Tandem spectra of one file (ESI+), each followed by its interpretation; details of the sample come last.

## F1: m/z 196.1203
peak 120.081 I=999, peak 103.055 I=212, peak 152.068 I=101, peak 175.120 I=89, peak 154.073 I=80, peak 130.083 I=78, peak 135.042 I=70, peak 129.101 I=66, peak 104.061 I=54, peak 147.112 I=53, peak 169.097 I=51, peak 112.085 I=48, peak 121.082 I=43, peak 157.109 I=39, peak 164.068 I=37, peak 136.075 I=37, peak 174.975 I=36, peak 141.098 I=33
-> Low-mass fragments fit 120.081 C8H10N+. Commonly read as 120.081 (phenylalanine immonium), though other structures fit. Retention 2.4 min.

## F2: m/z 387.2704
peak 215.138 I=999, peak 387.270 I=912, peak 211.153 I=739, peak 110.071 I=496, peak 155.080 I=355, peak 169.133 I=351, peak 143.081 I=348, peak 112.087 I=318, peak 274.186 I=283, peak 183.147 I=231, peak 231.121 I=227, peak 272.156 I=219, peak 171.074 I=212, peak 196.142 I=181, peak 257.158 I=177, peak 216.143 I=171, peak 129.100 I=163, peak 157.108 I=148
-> C17H35N6O4+; most likely C17H34N6O4 as [M+H]+. No structure assigned. (p = 0.85). Retention 2.8 min.
Assigned peaks: 110.071 C5H8N3+; 112.087 C5H10N3+; 143.081 C6H11N2O2+; 155.080 C5H9N5O+•; 157.108 C6H13N4O+; 169.133 C9H17N2O+; 171.074 C5H9N5O2+•; 196.142 C8H16N6+•; 215.138 C10H19N2O3+; 274.186 C11H24N5O3+; 387.270 precursor

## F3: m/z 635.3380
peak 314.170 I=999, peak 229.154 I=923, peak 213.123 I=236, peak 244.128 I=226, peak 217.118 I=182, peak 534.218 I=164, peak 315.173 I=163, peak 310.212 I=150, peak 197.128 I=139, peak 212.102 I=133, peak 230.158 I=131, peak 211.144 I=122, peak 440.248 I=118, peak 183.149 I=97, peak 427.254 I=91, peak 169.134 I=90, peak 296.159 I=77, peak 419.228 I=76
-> Tentative composition C30H47N6O9+. (p = 0.58). Retention 5.0 min.
Assigned peaks: 169.134 C9H17N2O+; 183.149 C10H19N2O+; 197.128 C10H17N2O2+; 211.144 C11H19N2O2+; 212.102 C9H14N3O3+; 213.123 C10H17N2O3+; 229.154 C11H21N2O3+; 244.128 C10H18N3O4+; 310.212 C16H28N3O3+; 314.170 C14H24N3O5+; 427.254 C20H35N4O6+; 440.248 C20H34N5O6+; 534.218 C24H32N5O9+

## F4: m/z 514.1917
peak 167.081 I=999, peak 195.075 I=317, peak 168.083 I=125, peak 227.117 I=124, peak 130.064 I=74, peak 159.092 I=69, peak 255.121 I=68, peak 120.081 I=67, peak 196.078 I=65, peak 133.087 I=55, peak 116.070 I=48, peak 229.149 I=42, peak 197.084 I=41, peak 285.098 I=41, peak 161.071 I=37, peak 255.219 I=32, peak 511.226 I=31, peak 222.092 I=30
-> Low-mass fragments fit 159.092 C10H11N2+, 120.081 C8H10N+. Retention 6.6 min.

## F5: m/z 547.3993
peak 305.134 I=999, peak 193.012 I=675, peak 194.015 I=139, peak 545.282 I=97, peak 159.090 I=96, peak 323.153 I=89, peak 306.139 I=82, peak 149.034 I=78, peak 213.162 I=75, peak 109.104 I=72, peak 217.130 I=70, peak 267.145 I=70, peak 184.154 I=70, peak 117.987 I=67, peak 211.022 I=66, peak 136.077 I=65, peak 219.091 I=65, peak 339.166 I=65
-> C33H55O6+; most likely C33H54O6 as [M+H]+. No structure assigned. Much of the strong signal is not assigned to this ion. Retention 8.8 min.

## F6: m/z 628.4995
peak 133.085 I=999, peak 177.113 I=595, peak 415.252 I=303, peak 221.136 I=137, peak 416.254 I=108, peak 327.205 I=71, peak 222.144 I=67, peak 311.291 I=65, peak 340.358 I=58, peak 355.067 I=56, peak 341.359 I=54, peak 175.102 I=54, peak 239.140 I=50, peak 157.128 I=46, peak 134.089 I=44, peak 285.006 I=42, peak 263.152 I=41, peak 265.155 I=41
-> Tentative composition C32H70NO10+. A better scan would help confirm this. Retention 9.7 min.

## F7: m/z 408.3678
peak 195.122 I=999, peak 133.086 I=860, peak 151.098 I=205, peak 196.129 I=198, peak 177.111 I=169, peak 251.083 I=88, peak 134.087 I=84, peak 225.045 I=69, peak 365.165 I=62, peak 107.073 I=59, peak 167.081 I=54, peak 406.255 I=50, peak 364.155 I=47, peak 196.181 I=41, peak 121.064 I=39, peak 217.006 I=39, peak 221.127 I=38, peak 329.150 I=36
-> C22H50NO5+; most likely C22H46O5 as [M+NH4]+. No structure assigned. Class: Organooxygen compounds. A better scan would help confirm this. (p = 0.77). Retention 9.9 min.
Assigned peaks: 195.122 C8H19O5+
Ranked candidates for C22H46O5 [M+NH4]+: 2-[2-[2-(2-tetradecoxyethoxy)ethoxy]ethoxy]ethanol, CCCCCCCCCCCCCCOCCOCCOCCOCCO, p=31%; CCCCCCCCCCCCC(C)OCCOCCOCCOCCO (in silico), p=3%; something else, p=66%

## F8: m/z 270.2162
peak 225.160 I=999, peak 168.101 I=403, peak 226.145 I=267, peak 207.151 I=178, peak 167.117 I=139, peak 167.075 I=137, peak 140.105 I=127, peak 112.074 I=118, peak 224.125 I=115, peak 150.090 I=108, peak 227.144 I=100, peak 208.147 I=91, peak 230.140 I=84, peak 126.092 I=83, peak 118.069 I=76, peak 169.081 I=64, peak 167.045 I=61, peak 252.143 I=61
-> Tentative composition C14H28N3O2+. A better scan would help confirm this. (p = 0.73). Retention 10.4 min.
Assigned peaks: 167.117 C9H15N2O+; 168.101 C9H14NO2+; 225.160 C12H21N2O2+ (C2H7N lost)

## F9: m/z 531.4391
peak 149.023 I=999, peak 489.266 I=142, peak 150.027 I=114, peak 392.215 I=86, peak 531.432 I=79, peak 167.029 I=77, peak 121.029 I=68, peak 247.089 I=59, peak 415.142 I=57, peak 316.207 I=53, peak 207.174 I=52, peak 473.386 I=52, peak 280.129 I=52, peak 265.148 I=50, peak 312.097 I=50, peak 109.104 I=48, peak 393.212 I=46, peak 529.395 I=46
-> Tentative composition C34H59O4+. Class: Benzene and substituted derivatives. (p = 0.87). Retention 10.6 min.
Assigned peaks: 121.029 C7H5O2+; 149.023 C8H5O3+; 207.174 C14H23O+

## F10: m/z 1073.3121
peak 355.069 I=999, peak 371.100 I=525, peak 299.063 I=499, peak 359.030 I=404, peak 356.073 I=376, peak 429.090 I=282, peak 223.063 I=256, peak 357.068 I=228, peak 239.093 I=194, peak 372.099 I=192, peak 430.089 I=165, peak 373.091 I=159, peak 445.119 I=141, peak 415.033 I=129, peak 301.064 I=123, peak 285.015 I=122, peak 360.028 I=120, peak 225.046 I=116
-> Reads as siloxane background ion. (p = 0.95). Retention 11.8 min.

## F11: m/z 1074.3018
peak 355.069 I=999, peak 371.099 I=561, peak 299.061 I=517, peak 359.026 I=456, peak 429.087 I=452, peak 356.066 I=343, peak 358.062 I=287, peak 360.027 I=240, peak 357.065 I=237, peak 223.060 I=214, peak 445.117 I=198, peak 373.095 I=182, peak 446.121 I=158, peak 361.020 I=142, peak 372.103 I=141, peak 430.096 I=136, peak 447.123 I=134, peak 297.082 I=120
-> Reads as siloxane background ion. (p = 0.95). Retention 11.9 min.

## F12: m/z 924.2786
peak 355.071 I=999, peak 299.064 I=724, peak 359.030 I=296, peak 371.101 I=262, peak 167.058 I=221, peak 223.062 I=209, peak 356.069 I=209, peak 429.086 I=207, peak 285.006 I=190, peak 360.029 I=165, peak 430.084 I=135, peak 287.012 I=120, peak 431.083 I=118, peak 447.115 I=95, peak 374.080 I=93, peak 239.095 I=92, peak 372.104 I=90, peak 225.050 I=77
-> Reads as siloxane background ion. (p = 0.95). Retention 12.5 min.

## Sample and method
Sample origin: Staphylococcus aureus
Instrument: maXis
Material: culture supernatant XAD16 extract
Medium: BHI liquid medium
Strain: JE2
Method: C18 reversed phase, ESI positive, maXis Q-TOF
Setting: anaerobic culture
Treatment: monoculture
Study: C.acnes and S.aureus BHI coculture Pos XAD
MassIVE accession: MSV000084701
